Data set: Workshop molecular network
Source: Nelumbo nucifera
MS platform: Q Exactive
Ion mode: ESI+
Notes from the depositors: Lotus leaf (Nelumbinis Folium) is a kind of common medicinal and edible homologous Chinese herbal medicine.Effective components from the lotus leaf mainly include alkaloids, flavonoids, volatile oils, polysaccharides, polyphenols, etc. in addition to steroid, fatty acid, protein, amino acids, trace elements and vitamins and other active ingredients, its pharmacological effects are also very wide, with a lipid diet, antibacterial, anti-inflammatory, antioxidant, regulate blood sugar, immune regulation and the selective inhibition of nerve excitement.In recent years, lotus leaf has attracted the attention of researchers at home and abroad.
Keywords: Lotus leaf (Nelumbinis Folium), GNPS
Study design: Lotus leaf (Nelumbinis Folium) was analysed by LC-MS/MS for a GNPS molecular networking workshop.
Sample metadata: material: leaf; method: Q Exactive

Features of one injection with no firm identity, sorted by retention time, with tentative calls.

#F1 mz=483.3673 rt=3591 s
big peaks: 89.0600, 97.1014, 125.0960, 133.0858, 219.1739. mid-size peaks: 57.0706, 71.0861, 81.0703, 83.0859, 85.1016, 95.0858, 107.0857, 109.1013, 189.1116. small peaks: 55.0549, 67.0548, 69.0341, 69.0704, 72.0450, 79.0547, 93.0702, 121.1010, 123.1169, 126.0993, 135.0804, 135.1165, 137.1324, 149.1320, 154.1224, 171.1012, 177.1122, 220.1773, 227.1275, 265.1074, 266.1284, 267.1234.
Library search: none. Candidate ion formulas, none certain: C28H51O6+, score 0.64. If right, neutral C28H50O6, [M+H]+. If C28H51O6+: peaks explained: 227.1275 C12H19O4+, 219.1739 C15H23O+, 189.1116 C9H17O4+, 171.1012 C9H15O3+, 149.1320 C11H17+, 137.1324 C10H17+, 135.1165 C10H15+, 135.0804 C9H11O+, 125.0960 C8H13O+, 123.1169 C9H15+, 121.1010 C9H13+, 109.1013 C8H13+, 107.0857 C8H11+, 97.1014 C7H13+, 95.0858 C7H11+, 93.0702 C7H9+, 85.1016 C6H13+, 83.0859 C6H11+, 81.0703 C6H9+, 79.0547 C6H7+, 71.0861 C5H11+, 69.0704 C5H9+, 69.0341 C4H5O+, 67.0548 C5H7+, 57.0706 C4H9+, 55.0549 C4H7+.

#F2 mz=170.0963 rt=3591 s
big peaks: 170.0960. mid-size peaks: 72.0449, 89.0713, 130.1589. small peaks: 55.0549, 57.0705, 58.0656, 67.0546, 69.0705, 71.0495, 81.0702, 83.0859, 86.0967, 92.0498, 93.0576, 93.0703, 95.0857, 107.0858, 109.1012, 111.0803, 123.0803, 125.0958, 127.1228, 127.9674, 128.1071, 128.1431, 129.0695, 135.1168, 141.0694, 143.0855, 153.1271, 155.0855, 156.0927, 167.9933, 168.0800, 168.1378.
Ion formula C12H12N+; adduct and structure open. Much of the strong signal is not assigned to this ion.

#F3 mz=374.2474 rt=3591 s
big peaks: 177.1270 [C12H17O+]. mid-size peaks: 198.1274 [C14H16N+]. small peaks: 57.0706, 69.0703, 73.0474, 81.0703, 91.0542 [C7H7+], 95.0858, 105.0698, 106.0654, 109.1014, 119.0853, 121.1012, 123.1169, 129.0540, 133.1006, 135.0551, 137.0959, 149.1322, 178.1304, 181.1006, 199.1308, 212.1176, 219.1740, 316.0814, 317.0847, 318.0788, 332.2939, 372.1437, 374.2454 [precursor].
Likely formula C26H31NO ([M+H]+, ion C26H32NO+).

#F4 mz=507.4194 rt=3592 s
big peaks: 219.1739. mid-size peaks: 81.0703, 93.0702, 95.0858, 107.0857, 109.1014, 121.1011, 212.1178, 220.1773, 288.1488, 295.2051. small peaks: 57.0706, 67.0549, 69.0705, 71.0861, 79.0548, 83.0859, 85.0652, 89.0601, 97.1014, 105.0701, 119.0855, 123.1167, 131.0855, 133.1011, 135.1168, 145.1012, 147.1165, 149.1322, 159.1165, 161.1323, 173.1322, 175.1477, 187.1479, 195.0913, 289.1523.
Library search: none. No formula scored well. By mass alone: 173.1322 C13H17+, 161.1323 C12H17+, 159.1165 C12H15+, 149.1322 C11H17+, 147.1165 C11H15+, 145.1012 C11H13+, 135.1168 C10H15+, 133.1011 C10H13+, 131.0855 C10H11+, 123.1167 C9H15+, 121.1011 C9H13+, 119.0855 C9H11+, 109.1014 C8H13+, 107.0857 C8H11+, 105.0701 C8H9+, 97.1014 C7H13+, 95.0858 C7H11+, 93.0702 C7H9+, 89.0601 C4H9O2+, 85.0652 C5H9O+, 83.0859 C6H11+, 81.0703 C6H9+, 69.0705 C5H9+.

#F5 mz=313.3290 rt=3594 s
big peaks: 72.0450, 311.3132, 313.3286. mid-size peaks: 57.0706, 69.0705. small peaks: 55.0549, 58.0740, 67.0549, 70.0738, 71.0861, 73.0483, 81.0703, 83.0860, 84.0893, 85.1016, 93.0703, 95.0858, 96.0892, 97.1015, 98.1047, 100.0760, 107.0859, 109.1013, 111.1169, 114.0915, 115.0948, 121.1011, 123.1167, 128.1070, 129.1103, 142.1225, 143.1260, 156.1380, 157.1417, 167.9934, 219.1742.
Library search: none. No formula scored well. By mass alone: 109.1013 C8H13+, 97.1015 C7H13+, 95.0858 C7H11+, 85.1016 C6H13+, 83.0860 C6H11+, 81.0703 C6H9+, 72.0450 C3H6NO+, 69.0705 C5H9+.

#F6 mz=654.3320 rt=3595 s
big peaks: 637.3045 [C33H51O8P2+ loss of NH3]. mid-size peaks: 57.0706 [C4H9+], 147.1165 [C11H15+], 337.0230 [C11H15O8P2+], 393.0854 [C15H23O8P2+], 638.3080. small peaks: 67.0548, 69.0705, 81.0703 [C6H9+], 83.0496 [C5H7O+], 89.0601, 93.0703, 95.0858 [C7H11+], 97.1013, 105.0702, 107.0858, 109.1013 [C8H13+], 119.0856, 121.1013, 133.1009, 212.1181, 219.1741 [C15H23O+], 220.1776, 221.1798, 260.9913, 309.2779, 310.2821, 363.1713, 394.0890, 413.0540, 449.1479 [C19H31O8P2+], 469.1167 [C21H27O8P2+], 525.1791 [C25H35O8P2+], 526.1844, 581.2419 [C29H43O8P2+ loss of C4H11N], 639.3096.
[M+NH4]+ of C33H50O8P2; best candidate, uncertain: CC(C)(C)c1ccc(OP2(=O)OCC3(CO2)COP(=O)(Oc2ccc(C(C)(C)C)cc2C(C)(C)C)OC3)c(C(C)(C)C)c1.
Structure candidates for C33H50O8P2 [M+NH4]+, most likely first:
  59% CC(C)(C)c1ccc(OP2(=O)OCC3(CO2)COP(=O)(Oc2ccc(C(C)(C)C)cc2C(C)(C)C)OC3)c(C(C)(C)C)c1
  41% other

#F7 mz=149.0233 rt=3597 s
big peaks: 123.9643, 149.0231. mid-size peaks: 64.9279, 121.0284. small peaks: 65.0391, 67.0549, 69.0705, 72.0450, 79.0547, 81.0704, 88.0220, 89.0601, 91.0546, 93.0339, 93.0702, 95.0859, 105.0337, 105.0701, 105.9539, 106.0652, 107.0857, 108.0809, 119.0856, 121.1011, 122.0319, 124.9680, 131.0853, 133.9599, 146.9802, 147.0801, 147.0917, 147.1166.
Best ion formula, uncertain: C8H5O3+. Much of the strong signal is not assigned to this ion.

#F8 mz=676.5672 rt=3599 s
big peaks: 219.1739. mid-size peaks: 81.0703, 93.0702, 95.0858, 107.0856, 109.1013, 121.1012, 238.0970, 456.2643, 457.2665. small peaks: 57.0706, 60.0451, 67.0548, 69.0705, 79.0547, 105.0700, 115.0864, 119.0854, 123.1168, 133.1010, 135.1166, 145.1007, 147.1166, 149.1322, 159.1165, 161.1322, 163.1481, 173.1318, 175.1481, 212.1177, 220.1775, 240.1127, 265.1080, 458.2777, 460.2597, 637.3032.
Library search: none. No formula scored well. By mass alone: 163.1481 C12H19+, 161.1322 C12H17+, 149.1322 C11H17+, 147.1166 C11H15+, 135.1166 C10H15+, 133.1010 C10H13+, 123.1168 C9H15+, 121.1012 C9H13+, 119.0854 C9H11+, 115.0864 C5H11N2O+, 109.1013 C8H13+, 107.0856 C8H11+, 105.0700 C8H9+, 95.0858 C7H11+, 93.0702 C7H9+, 81.0703 C6H9+, 79.0547 C6H7+.

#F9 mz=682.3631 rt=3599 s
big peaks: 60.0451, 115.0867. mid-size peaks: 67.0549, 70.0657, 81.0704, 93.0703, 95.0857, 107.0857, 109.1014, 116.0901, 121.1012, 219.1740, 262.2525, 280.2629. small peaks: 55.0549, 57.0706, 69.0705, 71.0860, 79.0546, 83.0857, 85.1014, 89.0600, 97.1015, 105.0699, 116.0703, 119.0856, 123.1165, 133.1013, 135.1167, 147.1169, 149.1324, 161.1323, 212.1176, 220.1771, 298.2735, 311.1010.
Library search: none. No formula scored well. By mass alone: 161.1323 C12H17+, 149.1324 C11H17+, 147.1169 C11H15+, 135.1167 C10H15+, 133.1013 C10H13+, 123.1165 C9H15+, 121.1012 C9H13+, 119.0856 C9H11+, 116.0703 C5H10NO2+, 115.0867 C5H11N2O+, 109.1014 C8H13+, 107.0857 C8H11+, 105.0699 C8H9+, 97.1015 C7H13+, 95.0857 C7H11+, 93.0703 C7H9+, 89.0600 C4H9O2+, 85.1014 C6H13+, 83.0857 C6H11+, 81.0704 C6H9+, 79.0546 C6H7+, 71.0860 C5H11+.

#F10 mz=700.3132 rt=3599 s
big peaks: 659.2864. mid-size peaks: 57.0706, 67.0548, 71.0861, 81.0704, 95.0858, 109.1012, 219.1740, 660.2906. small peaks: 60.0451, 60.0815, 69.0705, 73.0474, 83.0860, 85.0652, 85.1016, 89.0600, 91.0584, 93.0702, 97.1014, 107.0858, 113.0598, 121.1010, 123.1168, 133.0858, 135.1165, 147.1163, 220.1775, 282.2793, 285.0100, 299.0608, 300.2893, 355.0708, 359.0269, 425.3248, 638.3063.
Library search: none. No formula scored well. By mass alone: 135.1165 C10H15+, 133.0858 C6H13O3+, 123.1168 C9H15+, 121.1010 C9H13+, 113.0598 C6H9O2+, 109.1012 C8H13+, 107.0858 C8H11+, 97.1014 C7H13+, 95.0858 C7H11+, 93.0702 C7H9+, 89.0600 C4H9O2+, 85.1016 C6H13+, 85.0652 C5H9O+, 83.0860 C6H11+, 81.0704 C6H9+, 71.0861 C5H11+.

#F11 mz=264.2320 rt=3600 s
big peaks: 219.1739 [C15H23O+ loss of C2H7N]. mid-size peaks: 220.1773. small peaks: 57.0699, 67.0541, 69.0697, 81.0703, 83.0860, 93.0704, 95.0859, 107.0848, 109.1013, 119.0604, 121.1011, 135.1161, 145.0386, 146.0710, 147.0737, 167.9934, 195.0914, 225.0424, 262.1816, 262.2151, 264.2317 [precursor].
Best ion formula, uncertain: C17H30NO+. Class: Benzene and substituted derivatives.

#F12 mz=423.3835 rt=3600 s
big peaks: 69.0705 [C5H9+], 81.0703 [C6H9+], 89.0601, 95.0858 [C7H11+], 109.1013 [C8H13+], 123.1168 [C9H15+], 133.0858. mid-size peaks: 57.0706 [C4H9+], 67.0549 [C5H7+], 71.0861 [C5H11+], 83.0860 [C6H11+], 85.1016 [C6H13+], 97.1014 [C7H13+], 107.0856 [C8H11+], 111.0805 [C7H11O+], 111.1170 [C8H15+], 121.1012 [C9H13+], 135.1166 [C10H15+], 137.0959 [C9H13O+], 137.1322 [C10H17+], 149.1324 [C11H17+], 151.1480 [C11H19+], 163.1478 [C12H19+], 167.0700, 212.1179. small peaks: 55.0550 [C4H7+], 85.0653 [C5H9O+], 93.0702 [C7H9+], 125.1325 [C9H17+], 133.1006 [C10H13+], 139.1116 [C9H15O+], 147.1166 [C11H15+], 165.0906 [C10H13O2+], 177.1636 [C13H21+], 239.1481, 405.3737 [C27H49O2+ loss of H2O].
Likely formula C27H50O3 ([M+H]+, ion C27H51O3+).

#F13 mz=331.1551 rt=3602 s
big peaks: 94.0654 [C6H8N+], 212.1178 [C13H14N3+]. mid-size peaks: 119.0604 [C7H7N2+], 213.1212, 238.0969 [C14H12N3O+ loss of C6H7N]. small peaks: 57.0706, 67.0548, 69.0704, 71.0860, 81.0704, 83.0860, 88.0219, 89.0601, 90.0176, 93.0703, 95.0688, 95.0860, 98.9845, 105.0701, 109.1013, 120.0637, 121.1011, 133.1011, 135.1166, 136.0868, 137.0708 [C7H9N2O+], 149.1320, 159.1163, 163.1116, 167.9931, 195.0914 [C13H11N2+], 196.0953, 219.1745, 239.0995, 274.0351, 331.1557 [precursor].
Best ion formula, uncertain: C20H19N4O+. Class: Benzene and substituted derivatives.
Structure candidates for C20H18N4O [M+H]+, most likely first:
  34% 1-(N,N'-diphenylcarbamimidoyl)-3-phenylurea, O=C(NC(=Nc1ccccc1)Nc1ccccc1)Nc1ccccc1
  66% other

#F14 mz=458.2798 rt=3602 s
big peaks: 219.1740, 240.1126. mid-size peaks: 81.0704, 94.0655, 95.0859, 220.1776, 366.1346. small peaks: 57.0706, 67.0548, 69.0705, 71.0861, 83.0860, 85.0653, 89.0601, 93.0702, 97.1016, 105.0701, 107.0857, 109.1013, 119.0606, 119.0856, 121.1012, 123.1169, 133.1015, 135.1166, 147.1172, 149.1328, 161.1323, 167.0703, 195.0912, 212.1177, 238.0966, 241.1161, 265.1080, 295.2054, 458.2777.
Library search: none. Candidate ion formulas, none certain: C21H40N5O4S+, score 0.08. By mass alone: 149.1328 C11H17+, 147.1172 C11H15+, 135.1166 C10H15+, 133.1015 C10H13+, 123.1169 C9H15+, 121.1012 C9H13+, 119.0606 C7H7N2+, 109.1013 C8H13+, 107.0857 C8H11+, 105.0701 C8H9+, 97.1016 C7H13+, 95.0859 C7H11+, 94.0655 C6H8N+, 93.0702 C7H9+, 89.0601 C4H9O2+, 83.0860 C6H11+, 81.0704 C6H9+, 69.0705 C5H9+.

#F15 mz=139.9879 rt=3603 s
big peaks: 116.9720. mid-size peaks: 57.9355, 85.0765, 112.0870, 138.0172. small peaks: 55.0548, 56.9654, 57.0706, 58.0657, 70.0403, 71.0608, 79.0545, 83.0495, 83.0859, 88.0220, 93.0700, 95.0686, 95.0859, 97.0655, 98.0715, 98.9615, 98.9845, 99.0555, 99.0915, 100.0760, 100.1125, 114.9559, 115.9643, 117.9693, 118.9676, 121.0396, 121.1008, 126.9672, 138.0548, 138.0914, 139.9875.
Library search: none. No formula scored well.

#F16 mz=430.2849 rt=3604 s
big peaks: 212.1178 [C13H14N3+], 219.1739 [C15H23O+]. mid-size peaks: 220.1774. small peaks: 203.1423, 213.1212, 430.2841 [precursor].
Best ion formula, uncertain: C28H36N3O+.
Structure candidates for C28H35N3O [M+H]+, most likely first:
  13% CC(C)(C)c1cc(CNC(=Nc2ccccc2)Nc2ccccc2)cc(C(C)(C)C)c1O (in silico)
  87% other
